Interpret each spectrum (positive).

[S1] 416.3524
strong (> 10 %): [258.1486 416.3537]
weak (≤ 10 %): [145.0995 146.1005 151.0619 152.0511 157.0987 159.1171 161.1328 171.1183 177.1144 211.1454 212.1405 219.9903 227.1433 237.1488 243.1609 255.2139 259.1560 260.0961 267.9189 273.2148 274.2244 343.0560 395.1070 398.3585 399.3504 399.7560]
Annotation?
Best ion formula, uncertain: C27H46NO2+. RT = 278 s

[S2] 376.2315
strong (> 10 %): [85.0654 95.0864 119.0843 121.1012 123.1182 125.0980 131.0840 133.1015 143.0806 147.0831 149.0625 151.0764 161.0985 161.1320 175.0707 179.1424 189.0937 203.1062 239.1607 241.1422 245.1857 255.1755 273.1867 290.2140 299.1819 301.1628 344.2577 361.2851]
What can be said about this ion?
Likely formula C18H30O7 ([M+NH4]+, ion C18H34NO7+). RT = 279 s

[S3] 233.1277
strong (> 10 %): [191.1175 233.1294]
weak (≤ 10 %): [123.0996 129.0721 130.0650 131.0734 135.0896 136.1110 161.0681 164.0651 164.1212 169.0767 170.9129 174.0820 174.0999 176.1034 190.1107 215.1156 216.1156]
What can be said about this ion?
Best ion formula, uncertain: C13H17N2O2+. RT = 280 s

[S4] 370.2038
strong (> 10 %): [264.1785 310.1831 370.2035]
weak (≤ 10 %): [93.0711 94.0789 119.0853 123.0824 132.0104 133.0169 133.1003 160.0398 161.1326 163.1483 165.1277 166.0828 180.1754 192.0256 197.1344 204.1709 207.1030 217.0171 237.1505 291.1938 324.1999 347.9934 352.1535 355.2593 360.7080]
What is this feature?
Best ion formula, uncertain: C19H32NO4S+. Estimated probability 0.63. RT = 281 s.
Fragment ions: 119.0853 C9H11+; 132.0104 C4H6NO2S+; 133.1003 C10H13+; 160.0398 C9H6NO2+; 161.1326 C12H17+; 163.1483 C12H19+; 165.1277 C11H17O+; 180.1754 C12H22N+; 197.1344 C12H21S+; 207.1030 C9H19O3S+; 237.1505 C11H25O3S+; 264.1785 C16H26NS+; 291.1938 C18H27O3+; 310.1831 C17H28NO2S+; 324.1999 C18H30NO2S+; 370.2035 precursor

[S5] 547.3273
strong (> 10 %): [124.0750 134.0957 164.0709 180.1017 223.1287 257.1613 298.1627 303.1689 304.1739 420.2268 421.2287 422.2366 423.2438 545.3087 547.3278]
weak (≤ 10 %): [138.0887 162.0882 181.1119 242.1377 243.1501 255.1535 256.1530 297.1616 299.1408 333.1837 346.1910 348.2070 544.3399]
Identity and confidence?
Best ion formula, uncertain: C32H43N4O4+. Class: Tetrapyrroles and derivatives. This scan alone may not settle the call. Estimated probability 0.69. RT = 281 s.
Fragment ions: 124.0750 C7H10NO+; 134.0957 C9H12N+; 164.0709 C9H10NO2+; 180.1017 C10H14NO2+; 242.1377 C12H20NO4+; 243.1501 C15H19N2O+; 256.1530 C13H22NO4+; 297.1616 C23H21+; 299.1408 C22H19O+; 303.1689 C17H23N2O3+; 333.1837 C23H25O2+; 346.1910 C22H24N3O+; 348.2070 C22H26N3O+; 420.2268 C25H30N3O3+; 421.2287 C29H29N2O+; 423.2438 C29H31N2O+; 547.3278 precursor

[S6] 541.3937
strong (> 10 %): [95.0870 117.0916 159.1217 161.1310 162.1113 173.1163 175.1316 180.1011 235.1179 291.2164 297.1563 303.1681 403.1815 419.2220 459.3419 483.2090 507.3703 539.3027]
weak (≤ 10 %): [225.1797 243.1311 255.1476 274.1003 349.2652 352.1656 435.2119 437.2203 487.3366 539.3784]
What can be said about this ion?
The ion is C27H57O10+. This scan alone may not settle the call. Much of the strong signal is not assigned to this ion. RT = 282 s

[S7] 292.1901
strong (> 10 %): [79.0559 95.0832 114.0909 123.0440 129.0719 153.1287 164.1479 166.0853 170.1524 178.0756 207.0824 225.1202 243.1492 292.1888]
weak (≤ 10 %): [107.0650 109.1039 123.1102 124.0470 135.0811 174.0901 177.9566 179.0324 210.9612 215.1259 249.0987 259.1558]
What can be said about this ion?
Likely formula C17H25NO3 ([M+H]+, ion C17H26NO3+). Estimated probability 0.83. RT = 282 s.
Possible structures for C17H25NO3 [M+H]+ (probability): CCOc1cc(C2NCCC3(O)CCCCC23)ccc1O 21%; N-[(3,4-dihydroxyphenyl)methyl]-8-methylnon-6-enamide, CC(C)C=CCCCCC(=O)NCc1ccc(O)c(O)c1 14%; other 65%
Fragment ions: 114.0909 C6H12NO+; 123.0440 C7H7O2+; 135.0811 C9H11O+; 166.0853 C9H12NO2+; 170.1524 C10H20NO+; 174.0901 C11H12NO+; 292.1888 precursor

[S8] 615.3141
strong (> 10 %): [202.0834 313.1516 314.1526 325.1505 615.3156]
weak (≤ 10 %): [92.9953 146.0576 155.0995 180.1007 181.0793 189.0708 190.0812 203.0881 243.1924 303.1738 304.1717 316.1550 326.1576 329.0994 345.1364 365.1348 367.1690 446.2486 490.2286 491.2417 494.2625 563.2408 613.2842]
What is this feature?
[M+Na]+ of C33H44N4O6; best candidate, uncertain: Urobilinogen, CCC1=C(C)C(Cc2[nH]c(Cc3[nH]c(CC4NC(=O)C(C)=C4CC)c(C)c3CCC(=O)O)c(CCC(=O)O)c2C)NC1=O. Class: Tetrapyrroles and derivatives. Estimated probability 0.63. RT = 283 s.
Possible structures for C33H44N4O6 [M+Na]+ (probability): Urobilinogen, CCC1=C(C)C(Cc2[nH]c(Cc3[nH]c(CC4NC(=O)C(C)=C4CC)c(C)c3CCC(=O)O)c(CCC(=O)O)c2C)NC1=O 63%; CCC1=C(C)C(Cc2[nH]c(Cc3[nH]c(CC4NC(=O)C(CC)=C4C)c(C)c3CCC(=O)O)c(CCC(=O)O)c2C)NC1=O 9%; other 28%
Fragment ions: 92.9953 C3H2NaO2+; 146.0576 C7H9NNaO+; 180.1007 C10H14NO2+; 190.0812 C6H12N3O4+; 202.0834 C10H13NNaO2+; 303.1738 C22H23O+; 304.1717 C12H27NNaO6+; 367.1690 C26H23O2+; 615.3156 precursor

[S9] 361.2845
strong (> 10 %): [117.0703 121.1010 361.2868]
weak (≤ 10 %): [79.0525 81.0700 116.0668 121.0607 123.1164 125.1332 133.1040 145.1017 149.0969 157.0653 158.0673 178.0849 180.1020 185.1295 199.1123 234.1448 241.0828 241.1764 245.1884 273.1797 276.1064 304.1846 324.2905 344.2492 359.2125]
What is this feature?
By mass alone: 149.0969 C10H13O+, 145.1017 C11H13+, 125.1332 C9H17+, 123.1164 C9H15+, 121.1010 C9H13+, 117.0703 C9H9+, 81.0700 C6H9+. Formula candidates: C22H37N2O2+ (score 0.29, explains 49%). RT = 284 s

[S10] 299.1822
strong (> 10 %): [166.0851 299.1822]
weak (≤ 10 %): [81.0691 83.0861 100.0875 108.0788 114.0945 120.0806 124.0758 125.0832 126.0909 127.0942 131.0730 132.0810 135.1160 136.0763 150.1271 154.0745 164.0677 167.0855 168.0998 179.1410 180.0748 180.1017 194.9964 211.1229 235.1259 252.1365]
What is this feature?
By mass alone: 150.1271 C10H16N+, 132.0810 C9H10N+, 120.0806 C8H10N+, 83.0861 C6H11+. RT = 287 s

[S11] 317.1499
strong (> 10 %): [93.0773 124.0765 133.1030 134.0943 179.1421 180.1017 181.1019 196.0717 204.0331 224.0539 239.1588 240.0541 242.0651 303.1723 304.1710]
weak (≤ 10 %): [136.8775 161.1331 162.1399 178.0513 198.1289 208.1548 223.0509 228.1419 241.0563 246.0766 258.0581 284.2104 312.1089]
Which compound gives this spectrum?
By mass alone: 161.1331 C12H17+, 124.0765 C7H10NO+. RT = 287 s

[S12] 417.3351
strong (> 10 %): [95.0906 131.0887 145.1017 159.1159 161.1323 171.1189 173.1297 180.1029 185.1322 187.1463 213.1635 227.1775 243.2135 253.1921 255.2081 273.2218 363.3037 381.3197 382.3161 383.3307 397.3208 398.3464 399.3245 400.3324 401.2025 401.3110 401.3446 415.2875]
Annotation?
The ion is C27H45O3+. RT = 288 s

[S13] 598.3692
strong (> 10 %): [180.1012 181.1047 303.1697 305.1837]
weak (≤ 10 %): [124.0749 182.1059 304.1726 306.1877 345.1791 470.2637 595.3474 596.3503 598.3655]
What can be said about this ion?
[M+H]+ of C33H48N4O6; best candidate, uncertain: Stercobilinogen, CCC1C(=O)NC(Cc2[nH]c(Cc3[nH]c(CC4NC(=O)C(C)C4CC)c(C)c3CCC(=O)O)c(CCC(=O)O)c2C)C1C. The selected precursor is its M+1 isotope peak. Estimated probability 0.62. RT = 289 s

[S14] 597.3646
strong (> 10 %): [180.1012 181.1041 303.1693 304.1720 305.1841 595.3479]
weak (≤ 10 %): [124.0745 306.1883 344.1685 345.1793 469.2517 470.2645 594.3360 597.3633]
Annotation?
Likely Stercobilinogen, CCC1C(=O)NC(Cc2[nH]c(Cc3[nH]c(CC4NC(=O)C(C)C4CC)c(C)c3CCC(=O)O)c(CCC(=O)O)c2C)C1C (C33H48N4O6, [M+H]+). Class: Tetrapyrroles and derivatives. Estimated probability 0.70. RT = 289 s.
Possible structures for C33H48N4O6 [M+H]+ (probability): Stercobilinogen, CCC1C(=O)NC(Cc2[nH]c(Cc3[nH]c(CC4NC(=O)C(C)C4CC)c(C)c3CCC(=O)O)c(CCC(=O)O)c2C)C1C 70%; other 30%
Fragment ions: 180.1012 C10H14NO2+; 303.1693 C17H23N2O3+; 305.1841 C17H25N2O3+; 597.3633 precursor

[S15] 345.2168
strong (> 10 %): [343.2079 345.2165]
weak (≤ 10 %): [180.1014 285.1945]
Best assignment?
The ion is C20H29N2O3+. This scan alone may not settle the call. Much of the strong signal is not assigned to this ion. RT = 290 s

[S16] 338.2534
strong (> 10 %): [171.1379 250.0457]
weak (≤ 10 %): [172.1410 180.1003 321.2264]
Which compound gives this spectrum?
[M+NH4]+ of C16H32O6; best candidate, uncertain: 2-[2-[2-(2-hydroxyethoxy)ethoxy]ethoxy]ethyl octanoate, CCCCCCCC(=O)OCCOCCOCCOCCO. Class: Fatty Acyls. Estimated probability 0.70. RT = 290 s.
Possible structures for C16H32O6 [M+NH4]+ (probability): 2-[2-[2-(2-hydroxyethoxy)ethoxy]ethoxy]ethyl octanoate, CCCCCCCC(=O)OCCOCCOCCOCCO 70%; CCCCC(CC)C(=O)OCCOCCOCCOCCO 4%; other 26%
Fragment ions: 171.1379 C10H19O2+; 321.2264 C16H33O6+

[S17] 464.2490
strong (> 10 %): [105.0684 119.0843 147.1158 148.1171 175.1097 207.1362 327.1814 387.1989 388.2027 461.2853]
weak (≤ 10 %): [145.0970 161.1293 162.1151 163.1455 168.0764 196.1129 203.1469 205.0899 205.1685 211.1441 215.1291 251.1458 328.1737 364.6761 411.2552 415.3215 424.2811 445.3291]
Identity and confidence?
Likely formula C21H34O10 ([M+NH4]+, ion C21H38NO10+). This scan alone may not settle the call. Estimated probability 0.86. RT = 292 s.
Fragment ions: 105.0684 C8H9+; 119.0843 C9H11+; 147.1158 C11H15+; 175.1097 C12H15O+; 196.1129 C14H14N+; 207.1362 C13H19O2+; 328.1737 C16H26NO6+; 387.1989 C19H31O8+

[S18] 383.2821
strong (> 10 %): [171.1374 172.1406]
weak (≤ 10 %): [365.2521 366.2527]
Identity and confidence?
Formula candidates: C23H35N4O+ (score 0.14, explains 62%). RT = 293 s

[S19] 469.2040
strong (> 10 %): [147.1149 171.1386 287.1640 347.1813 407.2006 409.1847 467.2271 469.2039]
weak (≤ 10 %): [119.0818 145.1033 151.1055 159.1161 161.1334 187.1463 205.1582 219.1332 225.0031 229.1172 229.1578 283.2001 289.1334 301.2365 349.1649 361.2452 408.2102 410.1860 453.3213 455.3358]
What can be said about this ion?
Best ion formula, uncertain: C21H34NaO10+. This scan alone may not settle the call. Estimated probability 0.81. RT = 294 s.
Fragment ions: 159.1161 C12H15+; 171.1386 C10H19O2+; 205.1582 C14H21O+; 219.1332 C12H20NaO2+; 225.0031 C9H5O7+; 229.1578 C16H21O+; 283.2001 C18H28NaO+; 287.1640 C18H23O3+; 301.2365 C17H33O4+; 347.1813 C18H28NaO5+; 349.1649 C19H25O6+; 407.2006 C20H32NaO7+; 469.2039 precursor

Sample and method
Source: Homo sapiens
Acquired on: maXis impact HD
Extract: 90% ethanol-water
Method: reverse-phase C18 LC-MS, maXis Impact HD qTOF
Material: stool (fecal swab)
Title: American Gut Phase 1 - Metabolomics
Tags: human, stool, fecal, metabolome
